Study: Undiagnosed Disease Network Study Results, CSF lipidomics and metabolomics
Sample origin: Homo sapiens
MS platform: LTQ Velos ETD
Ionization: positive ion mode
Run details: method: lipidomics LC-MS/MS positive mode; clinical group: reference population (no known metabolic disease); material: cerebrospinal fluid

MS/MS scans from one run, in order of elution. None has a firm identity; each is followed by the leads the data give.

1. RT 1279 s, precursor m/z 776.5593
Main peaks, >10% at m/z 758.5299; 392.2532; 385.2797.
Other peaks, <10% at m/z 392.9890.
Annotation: Ion formula probably C45H79NO7P+. A better scan would help confirm this.

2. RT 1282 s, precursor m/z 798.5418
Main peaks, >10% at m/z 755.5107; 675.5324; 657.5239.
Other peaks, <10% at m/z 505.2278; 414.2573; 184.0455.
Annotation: Composition C45H78NNaO7P+; not identified further. A better scan would help confirm this. Much of the strong signal is not assigned to this ion.

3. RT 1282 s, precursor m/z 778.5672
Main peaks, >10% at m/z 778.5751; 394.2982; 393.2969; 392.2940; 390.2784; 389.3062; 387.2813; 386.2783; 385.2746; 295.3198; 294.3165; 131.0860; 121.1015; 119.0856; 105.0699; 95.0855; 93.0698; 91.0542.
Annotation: Ion formula probably C45H79NO7P+. What was isolated is the M+2 isotope of that ion. (p = 0.54)

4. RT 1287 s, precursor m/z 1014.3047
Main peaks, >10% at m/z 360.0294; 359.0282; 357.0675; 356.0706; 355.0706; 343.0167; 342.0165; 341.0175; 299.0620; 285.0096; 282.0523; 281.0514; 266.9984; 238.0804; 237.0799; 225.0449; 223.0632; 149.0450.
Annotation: Small ions: 149.0450 C5H9O5+. Formula: undetermined. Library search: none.

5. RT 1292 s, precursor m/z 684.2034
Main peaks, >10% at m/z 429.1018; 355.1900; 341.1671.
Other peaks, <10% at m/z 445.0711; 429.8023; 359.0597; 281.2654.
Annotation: Reads as siloxane background ion. A better scan would help confirm this. (p = 0.93)

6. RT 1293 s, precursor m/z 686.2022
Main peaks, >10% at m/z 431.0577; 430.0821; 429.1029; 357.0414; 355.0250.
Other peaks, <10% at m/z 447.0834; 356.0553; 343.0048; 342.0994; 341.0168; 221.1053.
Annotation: Reads as siloxane background ion. A better scan would help confirm this. (p = 0.93)

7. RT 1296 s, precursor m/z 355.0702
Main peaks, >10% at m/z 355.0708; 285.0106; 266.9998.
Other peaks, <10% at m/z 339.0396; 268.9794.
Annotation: Reads as siloxane background ion. (p = 0.95)

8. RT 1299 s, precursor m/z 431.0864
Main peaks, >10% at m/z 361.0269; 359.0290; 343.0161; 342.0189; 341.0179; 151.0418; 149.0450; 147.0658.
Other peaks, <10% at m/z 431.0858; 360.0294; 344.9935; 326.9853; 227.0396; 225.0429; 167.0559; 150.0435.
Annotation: Reads as metal adduct ion. (p = 0.54)
